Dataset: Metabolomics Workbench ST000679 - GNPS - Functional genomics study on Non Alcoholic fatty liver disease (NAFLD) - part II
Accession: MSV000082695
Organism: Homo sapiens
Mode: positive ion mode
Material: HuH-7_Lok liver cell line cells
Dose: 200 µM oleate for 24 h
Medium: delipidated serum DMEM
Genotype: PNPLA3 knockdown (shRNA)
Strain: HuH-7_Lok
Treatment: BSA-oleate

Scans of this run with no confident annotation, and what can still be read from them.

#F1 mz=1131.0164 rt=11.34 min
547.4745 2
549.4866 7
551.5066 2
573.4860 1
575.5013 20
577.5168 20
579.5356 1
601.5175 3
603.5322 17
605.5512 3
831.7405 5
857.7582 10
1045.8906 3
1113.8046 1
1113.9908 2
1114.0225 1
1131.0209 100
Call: Likely formula C71H132O8 ([M+NH4]+, ion C71H136NO8+).

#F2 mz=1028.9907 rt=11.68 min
589.5148 5
603.5323 51 C39H71O4+
617.5484 19 C40H73O4+
629.5494 7
631.5634 10 C41H75O4+
701.6406 12 C46H85O4+
703.6575 12 C46H87O4+
715.6576 18 C47H87O4+
729.6724 100 C48H89O4+
743.6874 7 C49H91O4+
1011.9290 13
Call: Ion formula probably C67H130NO5+.

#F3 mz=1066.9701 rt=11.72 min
289.2521 1 C20H33O+
317.2833 1 C22H37O+
339.2889 1 C21H39O3+
627.5303 3
653.5501 2 C43H73O4+
655.5617 7
681.5800 3 C45H77O4+
689.6422 6 C45H85O4+
715.6573 9 C47H87O4+
717.6669 3 C46H87NO4+•
739.6602 1 C49H87O4+
741.6738 1 C49H89O4+
743.6884 14 C49H91O4+
767.6892 10 C51H91O4+
793.7056 1 C53H93O4+
1031.9357 2 C69H123O5+ (loss of H2O + NH3)
1049.9452 12 C69H125O6+ (loss of NH3)
1066.9694 100 C69H128NO6+ precursor
Call: Ion formula probably C69H128NO6+.

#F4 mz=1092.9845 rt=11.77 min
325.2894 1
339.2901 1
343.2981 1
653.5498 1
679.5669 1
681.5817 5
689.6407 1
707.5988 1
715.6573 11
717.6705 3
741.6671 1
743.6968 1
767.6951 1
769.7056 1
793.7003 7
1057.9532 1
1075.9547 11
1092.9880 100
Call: Likely formula C71H126O6 ([M+NH4]+, ion C71H130NO6+).

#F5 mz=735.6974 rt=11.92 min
184.0726 3
259.2409 1 C19H31+
287.2741 1 C21H35+
349.3472 1 C24H45O+
367.3577 4 C24H47O2+
369.3508 27 C27H45+
447.4164 5
459.4226 1 C31H55O2+
735.7006 100 C51H91O2+ precursor
Call: Probably CE 24:1, C51H90O2, as [M+H]+.

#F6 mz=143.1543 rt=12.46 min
59.0629 16
60.0466 4
84.0816 10 C5H10N+ (loss of C3H9N)
101.1074 23 C5H13N2+ (loss of C3H6)
102.0910 9
125.1086 1
143.1543 100 C8H19N2+ precursor
Call: Likely formula C8H18N2 ([M+H]+, ion C8H19N2+). Likely class: Organonitrogen compounds.
Chance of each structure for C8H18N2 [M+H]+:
- N,N'-di(propan-2-yl)ethene-1,2-diamine, CC(C)NC=CNC(C)C (6%)
- N,N'-di(propan-2-yl)ethanimidamide, CC(=NC(C)C)NC(C)C (6%)
- other (88%)

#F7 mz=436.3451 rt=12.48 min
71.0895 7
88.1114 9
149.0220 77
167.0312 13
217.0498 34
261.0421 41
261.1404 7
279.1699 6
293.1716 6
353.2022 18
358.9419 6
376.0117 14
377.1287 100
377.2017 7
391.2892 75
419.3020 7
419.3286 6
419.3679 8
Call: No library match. No formula scored well. Losses from the precursor: C2H7N to 391.2892. Low-mass fragments fit 88.1114 C5H14N+.
